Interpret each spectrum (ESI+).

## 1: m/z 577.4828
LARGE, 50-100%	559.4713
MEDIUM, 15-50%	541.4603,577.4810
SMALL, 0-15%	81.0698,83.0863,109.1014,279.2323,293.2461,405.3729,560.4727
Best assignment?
Ion formula probably C36H65O5+. This scan alone may not settle the call. Confidence 0.78.
Peak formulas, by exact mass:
  577.4810: precursor
  559.4713: C36H63O4+ (loss of H2O)
  541.4603: C36H61O3+ (loss of 2 H2O)
  405.3729: C27H49O2+ (loss of C9H16O3)
  293.2461: C19H33O2+
  279.2323: C18H31O2+
  109.1014: C8H13+
  83.0863: C6H11+
  81.0698: C6H9+

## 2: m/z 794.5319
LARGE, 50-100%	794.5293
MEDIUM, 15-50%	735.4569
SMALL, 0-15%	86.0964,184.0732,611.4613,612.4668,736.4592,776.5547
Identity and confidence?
Likely the lipid PC 34:3;O (C42H78NO9P, [M+Na]+). Confidence 0.79.
Peak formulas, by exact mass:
  794.5293: precursor
  735.4569: C39H69NaO9P+ (loss of C3H9N)
  86.0964: C5H12N+

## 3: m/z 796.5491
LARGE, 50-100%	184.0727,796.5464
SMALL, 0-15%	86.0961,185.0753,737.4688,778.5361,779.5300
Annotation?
Likely formula C44H78NO9P ([M+H]+, ion C44H79NO9P+). Confidence 0.82.
Peak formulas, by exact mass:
  796.5464: precursor
  778.5361: C44H77NO8P+ (loss of H2O)
  184.0727: C5H15NO4P+

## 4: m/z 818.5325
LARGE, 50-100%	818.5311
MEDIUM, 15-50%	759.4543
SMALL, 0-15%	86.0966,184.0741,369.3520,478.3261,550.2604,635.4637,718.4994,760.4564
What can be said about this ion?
Losses from the precursor: C3H9N to 759.4543. Fragments with one fitting formula: 86.0966 C5H12N+. Formula: undetermined. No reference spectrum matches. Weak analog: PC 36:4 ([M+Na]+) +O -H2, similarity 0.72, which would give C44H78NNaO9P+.

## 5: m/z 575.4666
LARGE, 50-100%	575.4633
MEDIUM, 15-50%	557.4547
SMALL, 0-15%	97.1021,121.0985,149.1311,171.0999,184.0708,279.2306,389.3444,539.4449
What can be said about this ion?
The ion is C36H63O5+.

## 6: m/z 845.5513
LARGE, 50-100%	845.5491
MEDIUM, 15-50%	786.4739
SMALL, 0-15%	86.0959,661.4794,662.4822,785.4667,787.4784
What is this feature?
Losses from the precursor: C3H9N to 786.4739. Fragments with one fitting formula: 86.0959 C5H12N+. Possible markers: 86.0959 (leucine or isoleucine immonium). Formula: undetermined. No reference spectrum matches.

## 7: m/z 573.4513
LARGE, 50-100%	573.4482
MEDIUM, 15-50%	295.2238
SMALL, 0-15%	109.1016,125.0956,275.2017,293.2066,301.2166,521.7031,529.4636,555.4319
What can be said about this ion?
Fragments with one fitting formula: 109.1016 C8H13+. Formula: undetermined. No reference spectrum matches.

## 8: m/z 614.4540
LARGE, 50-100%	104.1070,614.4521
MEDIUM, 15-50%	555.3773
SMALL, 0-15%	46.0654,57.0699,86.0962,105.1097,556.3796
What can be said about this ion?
Tentatively the lipid LPC O-24:1 (C32H66NO6P, [M+Na]+). Confidence 0.60.
Peak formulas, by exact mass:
  614.4521: precursor
  555.3773: C29H57NaO6P+ (loss of C3H9N)
  104.1070: C5H14NO+
  86.0962: C5H12N+

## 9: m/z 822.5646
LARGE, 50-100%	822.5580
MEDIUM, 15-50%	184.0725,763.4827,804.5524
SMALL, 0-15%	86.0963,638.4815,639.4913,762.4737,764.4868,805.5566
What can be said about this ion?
Likely the lipid PC 38:6;O (C46H80NO9P, [M+H]+). Confidence 0.80.
Peak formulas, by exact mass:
  822.5580: precursor
  804.5524: C46H79NO8P+ (loss of H2O)
  184.0725: C5H15NO4P+
  86.0963: C5H12N+

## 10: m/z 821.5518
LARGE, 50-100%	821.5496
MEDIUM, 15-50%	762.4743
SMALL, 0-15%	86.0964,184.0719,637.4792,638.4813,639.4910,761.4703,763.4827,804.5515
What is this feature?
Ion formula probably C44H80NNaO9P+. What was isolated is the M+1 isotope of that ion.

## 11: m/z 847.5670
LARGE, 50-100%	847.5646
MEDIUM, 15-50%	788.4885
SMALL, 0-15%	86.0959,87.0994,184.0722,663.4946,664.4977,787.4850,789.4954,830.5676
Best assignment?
The ion is C46H82NNaO9P+. What was isolated is the M+1 isotope of that ion.

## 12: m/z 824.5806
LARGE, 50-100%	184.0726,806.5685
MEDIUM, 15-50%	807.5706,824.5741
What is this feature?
Likely the lipid PC 38:5;O (C46H82NO9P, [M+H]+). Confidence 0.88.
Peak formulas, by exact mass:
  824.5741: precursor
  806.5685: C46H81NO8P+ (loss of H2O)
  184.0726: C5H15NO4P+

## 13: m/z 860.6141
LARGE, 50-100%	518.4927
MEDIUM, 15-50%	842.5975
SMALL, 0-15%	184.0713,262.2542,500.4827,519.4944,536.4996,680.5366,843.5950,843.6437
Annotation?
Formula: undetermined. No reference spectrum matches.

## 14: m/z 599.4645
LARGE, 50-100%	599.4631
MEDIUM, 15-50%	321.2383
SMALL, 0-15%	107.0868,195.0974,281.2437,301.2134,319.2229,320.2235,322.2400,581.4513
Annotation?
Likely formula C36H64O5 ([M+Na]+, ion C36H64NaO5+). Confidence 0.85.
Peak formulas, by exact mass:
  599.4631: precursor
  581.4513: C36H62NaO4+ (loss of H2O)
  321.2383: C18H34NaO3+
  319.2229: C18H32NaO3+
  301.2134: C18H30NaO2+
  281.2437: C16H34NaO2+

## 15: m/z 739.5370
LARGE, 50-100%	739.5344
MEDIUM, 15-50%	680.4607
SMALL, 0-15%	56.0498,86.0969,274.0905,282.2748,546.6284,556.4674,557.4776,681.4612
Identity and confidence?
Likely the lipid SM 34:2;O3 (C39H77N2O7P, [M+Na]+). Confidence 0.89.
Peak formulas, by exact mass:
  739.5344: precursor
  680.4607: C36H68NNaO7P+ (loss of C3H9N)
  556.4674: C34H63NNaO3+ (loss of C5H14NO4P)
  86.0969: C5H12N+
  56.0498: C3H6N+

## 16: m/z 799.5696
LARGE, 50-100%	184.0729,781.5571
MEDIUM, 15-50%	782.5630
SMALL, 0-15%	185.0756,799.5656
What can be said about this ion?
Likely the lipid PC 36:4;O (C44H80NO9P, [M+H]+). What was isolated is the M+1 isotope of that ion. Confidence 0.82.

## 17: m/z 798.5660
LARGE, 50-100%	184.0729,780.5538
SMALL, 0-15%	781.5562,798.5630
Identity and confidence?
Likely the lipid PC 36:4;O (C44H80NO9P, [M+H]+). This scan alone may not settle the call. Confidence 0.86.
Peak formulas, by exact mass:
  798.5630: precursor
  780.5538: C44H79NO8P+ (loss of H2O)
  184.0729: C5H15NO4P+

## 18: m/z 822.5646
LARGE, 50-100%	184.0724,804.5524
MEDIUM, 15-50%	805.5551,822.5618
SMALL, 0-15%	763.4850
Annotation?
Likely the lipid PC 38:6;O (C46H80NO9P, [M+H]+). Confidence 0.82.
Peak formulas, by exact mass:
  822.5618: precursor
  804.5524: C46H79NO8P+ (loss of H2O)
  184.0724: C5H15NO4P+

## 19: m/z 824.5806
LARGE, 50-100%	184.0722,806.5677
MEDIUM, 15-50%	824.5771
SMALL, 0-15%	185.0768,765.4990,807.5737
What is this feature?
Likely the lipid PC 38:5;O (C46H82NO9P, [M+H]+). Confidence 0.88.
Peak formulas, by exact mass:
  824.5771: precursor
  806.5677: C46H81NO8P+ (loss of H2O)
  184.0722: C5H15NO4P+

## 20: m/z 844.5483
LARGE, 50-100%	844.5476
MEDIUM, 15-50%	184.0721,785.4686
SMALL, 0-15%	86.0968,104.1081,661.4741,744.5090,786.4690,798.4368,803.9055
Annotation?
Ion formula probably C46H80NNaO9P+. Class: Glycerophospholipids. Confidence 0.76.
Peak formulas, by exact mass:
  844.5476: precursor
  785.4686: C43H71NaO9P+ (loss of C3H9N)
  86.0968: C5H12N+

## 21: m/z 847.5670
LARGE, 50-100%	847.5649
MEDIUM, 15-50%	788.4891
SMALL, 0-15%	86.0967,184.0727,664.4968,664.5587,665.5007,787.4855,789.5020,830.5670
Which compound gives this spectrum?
The ion is C46H82NNaO9P+. What was isolated is the M+1 isotope of that ion.

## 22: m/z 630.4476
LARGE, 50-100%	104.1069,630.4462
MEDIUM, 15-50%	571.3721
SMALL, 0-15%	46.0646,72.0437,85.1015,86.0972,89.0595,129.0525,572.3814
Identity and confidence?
Tentatively the lipid LPC 24:0 (C32H66NO7P, [M+Na]+). Confidence 0.53.
Peak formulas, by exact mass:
  630.4462: precursor
  571.3721: C29H57NaO7P+ (loss of C3H9N)
  104.1069: C5H14NO+
  86.0972: C5H12N+
  85.1015: C6H13+

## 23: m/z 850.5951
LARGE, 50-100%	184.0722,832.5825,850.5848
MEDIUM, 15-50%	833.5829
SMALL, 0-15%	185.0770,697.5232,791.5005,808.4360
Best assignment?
Likely the lipid PC 40:6;O (C48H84NO9P, [M+H]+). Confidence 0.87.
Peak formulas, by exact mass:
  850.5848: precursor
  832.5825: C48H83NO8P+ (loss of H2O)
  184.0722: C5H15NO4P+

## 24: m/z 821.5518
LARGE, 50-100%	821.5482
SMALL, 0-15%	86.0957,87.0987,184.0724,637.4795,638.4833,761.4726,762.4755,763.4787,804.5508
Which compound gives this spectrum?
Likely the lipid PC 36:4;O (C44H80NO9P, [M+Na]+). What was isolated is the M+1 isotope of that ion. Confidence 0.80.

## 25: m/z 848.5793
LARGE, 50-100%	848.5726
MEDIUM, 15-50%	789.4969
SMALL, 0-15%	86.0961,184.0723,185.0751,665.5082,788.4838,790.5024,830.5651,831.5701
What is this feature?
Losses from the precursor: H2O to 830.5651. Fragments with one fitting formula: 86.0961 C5H12N+. Formula: undetermined. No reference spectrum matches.

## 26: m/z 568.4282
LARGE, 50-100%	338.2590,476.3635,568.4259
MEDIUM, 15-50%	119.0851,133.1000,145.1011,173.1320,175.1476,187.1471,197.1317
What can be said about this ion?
Fragments with one fitting formula: 173.1320 C13H17+, 145.1011 C11H13+, 119.0851 C9H11+. Ranked ion formulas (unconfirmed): C36H59NO2P+ (95% of fragment height). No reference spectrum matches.

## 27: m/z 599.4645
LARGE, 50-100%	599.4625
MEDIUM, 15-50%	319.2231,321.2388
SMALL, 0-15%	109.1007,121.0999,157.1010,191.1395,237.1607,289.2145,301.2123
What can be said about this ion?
Ion formula probably C36H64NaO5+. Confidence 0.54.
Peak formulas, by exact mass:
  599.4625: precursor
  321.2388: C18H34NaO3+
  319.2231: C18H32NaO3+
  301.2123: C18H30NaO2+
  191.1395: C11H20NaO+
  157.1010: C12H13+
  121.0999: C9H13+
  109.1007: C8H13+

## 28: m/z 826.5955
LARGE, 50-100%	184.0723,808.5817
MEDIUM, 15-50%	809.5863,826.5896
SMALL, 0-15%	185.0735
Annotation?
Likely formula C46H84NO9P ([M+H]+, ion C46H85NO9P+). Class: Glycerophospholipids. Confidence 0.85.
Peak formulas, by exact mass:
  826.5896: precursor
  808.5817: C46H83NO8P+ (loss of H2O)
  184.0723: C5H15NO4P+

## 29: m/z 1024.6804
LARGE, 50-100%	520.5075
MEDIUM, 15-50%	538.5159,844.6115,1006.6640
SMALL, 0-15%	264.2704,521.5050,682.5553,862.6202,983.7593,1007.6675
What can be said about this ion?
Ion formula probably C52H98NO18+. This spectrum alone may not be enough to confirm it. Much of the strong signal is not assigned to this ion.

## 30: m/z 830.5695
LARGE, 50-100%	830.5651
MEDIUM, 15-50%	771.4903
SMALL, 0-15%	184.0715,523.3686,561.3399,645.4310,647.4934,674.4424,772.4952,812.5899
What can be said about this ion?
Ion formula probably C46H82NNaO8P+. Another ion of the same compound would help confirm this.

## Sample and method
Organism: Homo sapiens
MS platform: 6545 Q-TOF LC/MS
Study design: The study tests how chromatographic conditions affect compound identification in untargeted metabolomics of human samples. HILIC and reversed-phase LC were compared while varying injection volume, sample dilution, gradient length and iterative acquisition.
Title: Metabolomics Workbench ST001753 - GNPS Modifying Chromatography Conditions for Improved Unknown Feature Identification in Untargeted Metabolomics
